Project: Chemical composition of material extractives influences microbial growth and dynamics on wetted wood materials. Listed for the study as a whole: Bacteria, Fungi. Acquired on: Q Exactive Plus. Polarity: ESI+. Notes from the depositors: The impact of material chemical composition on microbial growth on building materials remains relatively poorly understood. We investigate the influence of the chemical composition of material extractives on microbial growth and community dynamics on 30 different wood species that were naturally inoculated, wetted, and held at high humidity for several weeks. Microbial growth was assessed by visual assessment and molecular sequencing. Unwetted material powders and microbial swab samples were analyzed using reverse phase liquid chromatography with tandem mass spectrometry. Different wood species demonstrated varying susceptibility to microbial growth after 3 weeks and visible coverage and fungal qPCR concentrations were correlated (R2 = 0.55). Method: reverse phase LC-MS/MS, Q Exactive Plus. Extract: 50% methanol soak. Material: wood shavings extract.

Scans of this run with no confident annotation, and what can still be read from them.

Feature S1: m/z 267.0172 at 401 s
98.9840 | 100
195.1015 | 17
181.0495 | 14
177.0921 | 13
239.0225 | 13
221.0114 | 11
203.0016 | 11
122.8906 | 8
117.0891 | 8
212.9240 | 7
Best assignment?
Tentative formulas, best first: C11H8ClN2O4+ (51% of fragment height). Precursor loses CO to 239.0225, CH2O2 to 221.0114, CH2O2 + H2O to 203.0016.

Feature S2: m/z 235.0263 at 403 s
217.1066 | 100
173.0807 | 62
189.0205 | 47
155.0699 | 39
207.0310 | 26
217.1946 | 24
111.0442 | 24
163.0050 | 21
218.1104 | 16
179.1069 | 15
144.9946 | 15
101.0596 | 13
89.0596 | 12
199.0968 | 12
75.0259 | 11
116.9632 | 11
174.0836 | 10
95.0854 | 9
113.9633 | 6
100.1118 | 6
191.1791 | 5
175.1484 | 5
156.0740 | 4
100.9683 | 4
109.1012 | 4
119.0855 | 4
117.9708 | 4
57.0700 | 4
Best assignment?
Precursor loses CO to 207.0310, CH2O2 to 189.0205, SO3 to 155.0699. Fragments with one fitting formula: 95.0854 C7H11+, 89.0596 C4H9O2+.

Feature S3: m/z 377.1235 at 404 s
189.0544 | 100 C11H9O3+
177.0546 | 31 C10H9O3+
137.0598 | 25 C8H9O2+
125.0597 | 12 C7H9O2+
131.0490 | 7 C9H7O+
203.0705 | 5 C12H11O3+
181.0494 | 5 C9H9O4+
151.0762 | 4 C9H11O2+
187.0738 | 4
100.1117 | 4
228.2715 | 3
Annotation?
Ion formula probably C19H21O8+.

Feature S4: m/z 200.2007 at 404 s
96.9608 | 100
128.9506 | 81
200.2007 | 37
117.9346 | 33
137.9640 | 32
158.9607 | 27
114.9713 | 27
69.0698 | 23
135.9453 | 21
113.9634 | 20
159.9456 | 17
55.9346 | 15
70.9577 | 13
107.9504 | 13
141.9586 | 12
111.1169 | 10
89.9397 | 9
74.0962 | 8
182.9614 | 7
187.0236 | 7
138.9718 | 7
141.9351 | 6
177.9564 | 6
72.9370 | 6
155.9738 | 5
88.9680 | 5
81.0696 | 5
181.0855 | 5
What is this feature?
Ion formula probably C12H26NO+. This spectrum alone may not be enough to confirm it. Some main peaks are unassigned, so the spectrum may be mixed.

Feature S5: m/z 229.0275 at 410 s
172.0059 | 100 C6H6NO3S+ (C2H3NO lost)
183.0220 | 89 C7H7N2O2S+ (CH2O2 lost)
145.9293 | 69
163.9394 | 58
128.9506 | 33
153.9955 | 24 C6H4NO2S+ (C2H5NO2 lost)
96.9607 | 24
149.0591 | 11
135.9450 | 10
105.9347 | 9
55.9344 | 9
151.0388 | 8 C8H7O3+ (H2N2OS lost)
141.9584 | 7 C4NO3S+ (C4H9NO lost)
186.9565 | 7
117.9343 | 7
113.9634 | 7 C3NO2S+
73.9445 | 6
101.9644 | 6 C2NO2S+
146.9300 | 6
114.9711 | 6
116.9718 | 5
55.0542 | 5 C4H7+
105.0337 | 5 C7H5O+
117.9585 | 4 C2NO3S+
79.9894 | 4
79.9631 | 4
66.8866 | 4
What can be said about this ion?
Ion formula probably C8H9N2O4S+. This spectrum alone may not be enough to confirm it.
Structure candidates for C8H8N2O4S [M+H]+, most likely first: CC(=O)c1nc(C(=O)NCC(=O)O)cs1 (in silico), p=11% | other, p=89%

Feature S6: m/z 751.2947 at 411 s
137.0596 | 100 C8H9O2+
187.0752 | 36 C12H11O2+
309.1115 | 13 C19H17O4+
321.1111 | 10 C20H17O4+
307.0963 | 10 C19H15O4+
277.0856 | 10 C18H13O3+
359.1268 | 9 C23H19O4+
151.0751 | 9 C9H11O2+
401.1386 | 8 C25H21O5+
269.0801 | 8 C16H13O4+
310.1187 | 8
308.1033 | 7
322.1190 | 7
131.0492 | 7 C9H7O+
189.0908 | 7 C12H13O2+
175.0753 | 7 C11H11O2+
291.1017 | 6 C19H15O3+
163.0750 | 5 C10H11O2+
371.1270 | 4 C24H19O4+
389.1376 | 4 C24H21O5+
201.0907 | 4 C13H13O2+
495.1815 | 4
270.0876 | 4
241.0856 | 4
293.1169 | 4
279.1004 | 4
138.0625 | 3
419.1476 | 3
What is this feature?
Ion formula probably C40H47O14+.

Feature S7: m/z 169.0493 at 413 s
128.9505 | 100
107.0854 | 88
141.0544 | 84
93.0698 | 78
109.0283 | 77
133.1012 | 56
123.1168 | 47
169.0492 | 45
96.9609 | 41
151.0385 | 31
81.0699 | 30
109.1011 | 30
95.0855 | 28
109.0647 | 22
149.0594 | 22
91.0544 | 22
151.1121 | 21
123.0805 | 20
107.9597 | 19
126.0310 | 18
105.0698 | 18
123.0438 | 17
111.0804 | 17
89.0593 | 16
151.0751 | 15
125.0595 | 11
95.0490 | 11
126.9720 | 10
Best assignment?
C8H9O4+; most likely C8H8O4 as [M+H]+. No structure assigned. Some main peaks are unassigned, so the spectrum may be mixed.

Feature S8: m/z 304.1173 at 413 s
175.0388 | 100 C10H7O3+
69.0699 | 94 C5H9+
111.1167 | 89
241.0853 | 51 C15H13O3+ (CH5NO2 lost)
269.0804 | 43 C16H13O4+ (H2O + NH3 lost)
286.2197 | 41
163.0385 | 33 C9H7O3+
213.0914 | 25 C14H13O2+ (C2H5NO3 lost)
137.0600 | 22 C8H9O2+
147.0437 | 20 C9H7O2+
244.0964 | 15 C14H14NO3+ (C2H4O2 lost)
174.0555 | 9 C10H8NO2+
227.0708 | 9 C14H11O3+ (C2H7NO2 lost)
75.0260 | 8
218.0453 | 7 C11H8NO4+ (C5H10O lost)
235.8694 | 7
208.8824 | 7
245.0815 | 6 C14H13O4+ (C2H5NO lost)
225.0916 | 6 C15H13O2+ (CH5NO3 lost)
113.0595 | 5 C6H9O2+
83.0857 | 5 C6H11+
114.0914 | 5 C6H12NO+
199.0749 | 5 C13H11O2+
211.0762 | 5 C14H11O2+ (C2H7NO3 lost)
201.9960 | 5
251.0672 | 5
80.0504 | 4 C5H6N+
181.9194 | 4
Identity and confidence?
Ion formula probably C16H18NO5+.

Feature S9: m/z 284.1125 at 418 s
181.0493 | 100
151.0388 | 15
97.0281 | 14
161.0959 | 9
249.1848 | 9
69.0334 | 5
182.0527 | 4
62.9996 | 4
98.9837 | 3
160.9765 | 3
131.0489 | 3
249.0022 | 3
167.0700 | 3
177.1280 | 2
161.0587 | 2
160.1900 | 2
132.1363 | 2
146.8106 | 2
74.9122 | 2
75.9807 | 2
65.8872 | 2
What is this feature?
Tentative formulas, best first: C13H18NO6+ (60% of fragment height).

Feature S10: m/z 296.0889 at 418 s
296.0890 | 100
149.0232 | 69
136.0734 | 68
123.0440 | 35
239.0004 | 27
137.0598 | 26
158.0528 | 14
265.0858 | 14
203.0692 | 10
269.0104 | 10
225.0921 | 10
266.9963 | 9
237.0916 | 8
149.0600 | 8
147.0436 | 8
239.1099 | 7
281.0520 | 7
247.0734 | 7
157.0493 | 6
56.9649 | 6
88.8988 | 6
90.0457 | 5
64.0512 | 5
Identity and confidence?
Tentative formulas, best first: C17H14NO4+ (67% of fragment height).

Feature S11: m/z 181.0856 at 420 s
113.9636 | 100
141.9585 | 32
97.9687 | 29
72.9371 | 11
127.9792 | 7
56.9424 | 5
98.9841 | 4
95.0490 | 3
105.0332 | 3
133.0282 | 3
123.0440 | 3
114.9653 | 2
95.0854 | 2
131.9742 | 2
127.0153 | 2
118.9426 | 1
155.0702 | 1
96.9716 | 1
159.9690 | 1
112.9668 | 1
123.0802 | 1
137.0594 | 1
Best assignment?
Ion formula C10H13O3+; adduct and structure open. Some main peaks are unassigned, so the spectrum may be mixed.

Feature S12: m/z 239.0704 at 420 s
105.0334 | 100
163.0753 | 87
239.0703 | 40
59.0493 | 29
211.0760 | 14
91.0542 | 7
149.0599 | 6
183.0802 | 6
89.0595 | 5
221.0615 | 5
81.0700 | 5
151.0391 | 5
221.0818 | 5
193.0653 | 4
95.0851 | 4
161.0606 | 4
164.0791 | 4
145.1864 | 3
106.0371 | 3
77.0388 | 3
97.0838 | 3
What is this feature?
Ion formula C15H11O3+; adduct and structure open.

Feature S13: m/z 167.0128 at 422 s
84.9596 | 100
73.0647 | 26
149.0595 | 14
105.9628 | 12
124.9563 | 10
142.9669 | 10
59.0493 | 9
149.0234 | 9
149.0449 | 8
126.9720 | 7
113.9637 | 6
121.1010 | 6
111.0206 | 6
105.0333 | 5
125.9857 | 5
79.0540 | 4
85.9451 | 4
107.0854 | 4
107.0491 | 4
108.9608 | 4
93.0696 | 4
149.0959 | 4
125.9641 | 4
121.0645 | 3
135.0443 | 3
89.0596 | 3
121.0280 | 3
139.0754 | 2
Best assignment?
Fragments with one fitting formula: 59.0493 C3H7O+.

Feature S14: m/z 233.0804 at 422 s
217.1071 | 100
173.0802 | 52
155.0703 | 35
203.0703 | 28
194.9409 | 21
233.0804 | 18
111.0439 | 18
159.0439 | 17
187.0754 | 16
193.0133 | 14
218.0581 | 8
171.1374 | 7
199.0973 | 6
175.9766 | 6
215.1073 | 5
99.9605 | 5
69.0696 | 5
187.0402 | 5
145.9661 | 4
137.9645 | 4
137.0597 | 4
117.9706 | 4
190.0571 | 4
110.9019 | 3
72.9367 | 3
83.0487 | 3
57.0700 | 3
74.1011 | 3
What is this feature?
Ion formula probably C11H14NaO4+. This ion alone may not settle the call.

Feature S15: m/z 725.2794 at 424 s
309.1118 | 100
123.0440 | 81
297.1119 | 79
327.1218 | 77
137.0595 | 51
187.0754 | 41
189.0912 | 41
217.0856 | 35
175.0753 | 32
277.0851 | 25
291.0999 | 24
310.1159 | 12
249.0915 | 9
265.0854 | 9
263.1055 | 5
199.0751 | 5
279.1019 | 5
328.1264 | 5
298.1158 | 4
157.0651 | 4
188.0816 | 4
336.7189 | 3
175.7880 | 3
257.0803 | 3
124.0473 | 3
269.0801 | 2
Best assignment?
Tentative formulas, best first: C38H45O14+ (94% of fragment height).

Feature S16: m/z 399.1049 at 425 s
167.0702 | 100 C9H11O3+
177.0543 | 27 C10H9O3+
168.0738 | 24
149.0599 | 15 C9H9O2+
209.0810 | 12 C11H13O4+
237.0914 | 10 C16H13O2+
137.0601 | 9 C8H9O2+
133.0285 | 8 C8H5O2+
321.6777 | 7
103.0539 | 7 C8H7+
193.0618 | 7 C12H10NaO+
123.0434 | 7 C7H7O2+
191.0710 | 7 C11H11O3+
131.0491 | 7 C9H7O+
93.9293 | 6
126.0523 | 6
53.0535 | 4
Identity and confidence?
C19H20NaO8+; most likely C19H20O8 as [M+Na]+. No structure assigned. This ion alone may not settle the call.

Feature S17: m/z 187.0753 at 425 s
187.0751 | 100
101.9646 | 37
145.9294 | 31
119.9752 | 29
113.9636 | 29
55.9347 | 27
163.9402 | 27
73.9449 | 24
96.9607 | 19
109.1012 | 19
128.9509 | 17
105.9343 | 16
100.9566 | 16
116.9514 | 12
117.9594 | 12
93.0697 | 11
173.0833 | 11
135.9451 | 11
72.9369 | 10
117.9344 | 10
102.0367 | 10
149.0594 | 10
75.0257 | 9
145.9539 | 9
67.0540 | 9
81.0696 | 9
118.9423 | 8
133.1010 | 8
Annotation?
Ion formula probably C12H11O2+. This ion alone may not settle the call. Some main peaks are unassigned, so the spectrum may be mixed.

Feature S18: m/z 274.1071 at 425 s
239.0700 | 100 C15H11O3+ (H2O + NH3 lost)
211.0752 | 69 C14H11O2+ (CH5NO2 lost)
215.0701 | 20 C13H11O3+ (C2H5NO lost)
197.0597 | 19 C13H9O2+ (C2H7NO2 lost)
183.0804 | 17 C13H11O+ (C2H5NO3 lost)
114.0912 | 9
240.0735 | 9
221.0594 | 8 C15H9O2+ (2 H2O + NH3 lost)
133.0284 | 8 C8H5O2+
193.0647 | 7 C14H9O+ (CH7NO3 lost)
149.0236 | 6 C8H5O3+
212.0796 | 5
149.0600 | 5 C9H9O2+
167.0854 | 3
257.0804 | 3
187.0750 | 3
214.0861 | 3
165.0696 | 2
229.0857 | 2
195.0804 | 2
105.0334 | 2
173.0599 | 2
175.0391 | 2
160.0388 | 2
159.0437 | 1
213.0908 | 1
215.0907 | 1
145.0645 | 1
Best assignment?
C15H16NO4+; most likely C15H12O4 as [M+NH4]+. No structure assigned.

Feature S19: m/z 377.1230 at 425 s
137.0595 | 100 C8H9O2+
205.0493 | 93 C11H9O4+
177.0543 | 78 C10H9O3+
189.0544 | 67 C11H9O3+
279.0645 | 63 C17H11O4+ (C2H10O4 lost)
263.0698 | 55 C17H11O3+
175.0385 | 49 C10H7O3+
217.0489 | 40 C12H9O4+
251.0709 | 34 C16H11O3+
299.0910 | 33 C17H15O5+ (C2H6O3 lost)
323.0903 | 32 C19H15O5+ (3 H2O lost)
311.0913 | 31 C18H15O5+ (CH6O3 lost)
269.0801 | 27 C16H13O4+
131.0493 | 26 C9H7O+
161.0598 | 25 C10H9O2+
295.0975 | 21 C18H15O4+ (CH6O4 lost)
291.0658 | 19 C18H11O4+ (CH10O4 lost)
293.0811 | 19 C18H13O4+ (CH8O4 lost)
277.0860 | 18 C18H13O3+
163.0389 | 16 C9H7O3+
341.1016 | 16 C19H17O6+ (2 H2O lost)
280.0696 | 15
151.0393 | 15 C8H7O3+
283.0963 | 13 C17H15O4+ (C2H6O4 lost)
193.0487 | 13 C10H9O4+
167.0341 | 13 C8H7O4+
149.0593 | 12 C9H9O2+
271.0956 | 12 C16H15O4+
Annotation?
C19H21O8+; most likely C19H20O8 as [M+H]+. No structure assigned.
